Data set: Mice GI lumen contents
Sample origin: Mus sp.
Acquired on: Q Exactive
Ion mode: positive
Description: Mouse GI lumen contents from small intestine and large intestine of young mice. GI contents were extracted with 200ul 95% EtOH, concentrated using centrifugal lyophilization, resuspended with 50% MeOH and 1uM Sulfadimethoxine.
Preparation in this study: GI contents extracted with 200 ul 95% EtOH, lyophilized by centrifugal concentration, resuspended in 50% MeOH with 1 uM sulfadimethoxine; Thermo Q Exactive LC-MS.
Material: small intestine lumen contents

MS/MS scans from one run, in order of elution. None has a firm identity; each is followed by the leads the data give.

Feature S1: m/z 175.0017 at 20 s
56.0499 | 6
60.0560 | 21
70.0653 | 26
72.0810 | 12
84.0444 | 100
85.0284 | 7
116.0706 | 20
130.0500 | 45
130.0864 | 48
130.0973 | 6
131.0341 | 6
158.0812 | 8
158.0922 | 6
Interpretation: Best ion formula, uncertain: C5H4KN4O+. This ion alone may not settle the call. Much of the strong signal is not assigned to this ion.

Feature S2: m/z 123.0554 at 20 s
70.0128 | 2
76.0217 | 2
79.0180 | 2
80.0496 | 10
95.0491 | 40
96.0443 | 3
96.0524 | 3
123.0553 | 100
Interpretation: Mass differences fit HNCO to 80.0496. Peaks explained: 96.0443 C5H6NO+, 80.0496 C5H6N+, 79.0180 C5H3O+. Ion formula C6H7N2O+; adduct and structure open.

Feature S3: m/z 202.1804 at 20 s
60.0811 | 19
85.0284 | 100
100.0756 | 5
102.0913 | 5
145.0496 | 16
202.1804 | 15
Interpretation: Best ion formula, uncertain: C11H24NO2+. Estimated probability 0.60.

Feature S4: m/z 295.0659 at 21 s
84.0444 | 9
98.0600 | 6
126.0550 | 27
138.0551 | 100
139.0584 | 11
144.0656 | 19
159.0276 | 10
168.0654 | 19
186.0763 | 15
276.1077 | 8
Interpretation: Best ion formula, uncertain: C10H8N8NaO2+. A better scan would help confirm this.

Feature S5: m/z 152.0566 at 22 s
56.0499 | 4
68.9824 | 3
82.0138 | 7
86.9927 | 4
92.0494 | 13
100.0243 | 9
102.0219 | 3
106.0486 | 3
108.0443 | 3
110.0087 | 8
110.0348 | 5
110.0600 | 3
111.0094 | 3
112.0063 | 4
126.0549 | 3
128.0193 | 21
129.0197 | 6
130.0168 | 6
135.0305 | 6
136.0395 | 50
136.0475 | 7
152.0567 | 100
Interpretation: Mass differences fit NH3 to 135.0305, C3H6 to 110.0087. Main product ions: 135.0305 C5H3N4O+, 110.0348 C4H4N3O+, 56.0499 C3H6N+. Ion formula C5H6N5O+; adduct and structure open.

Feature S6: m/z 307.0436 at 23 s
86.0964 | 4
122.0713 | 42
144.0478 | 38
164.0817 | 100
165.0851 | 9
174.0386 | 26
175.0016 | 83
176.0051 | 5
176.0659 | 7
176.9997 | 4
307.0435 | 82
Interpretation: Mass differences fit C5H8O4 to 175.0016. Likely Inosine, O=c1nc[nH]c2c1ncn2C1OC(CO)C(O)C1O (C10H12N4O5, [M+K]+). A better scan would help confirm this. Estimated probability 0.80.
Possible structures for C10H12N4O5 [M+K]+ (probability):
  Inosine, O=c1nc[nH]c2c1ncn2C1OC(CO)C(O)C1O 0.80
  something else 0.20

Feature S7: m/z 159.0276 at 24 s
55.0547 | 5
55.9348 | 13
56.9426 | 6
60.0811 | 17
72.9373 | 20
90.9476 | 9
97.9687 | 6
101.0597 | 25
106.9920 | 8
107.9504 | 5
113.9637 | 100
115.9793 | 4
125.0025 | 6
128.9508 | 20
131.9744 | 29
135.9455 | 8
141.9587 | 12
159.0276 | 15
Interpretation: Reads as inorganic or metal-containing ion. Estimated probability 0.80.

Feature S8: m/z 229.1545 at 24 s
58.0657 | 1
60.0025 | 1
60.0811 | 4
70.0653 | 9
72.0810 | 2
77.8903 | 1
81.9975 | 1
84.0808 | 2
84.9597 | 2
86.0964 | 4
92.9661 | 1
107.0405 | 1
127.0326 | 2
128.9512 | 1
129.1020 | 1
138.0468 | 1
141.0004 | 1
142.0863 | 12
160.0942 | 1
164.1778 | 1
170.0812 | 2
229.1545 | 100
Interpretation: Mass differences fit C3H9N to 170.0812. Likely formula C11H20N2O3 ([M+H]+, ion C11H21N2O3+). Estimated probability 0.79.
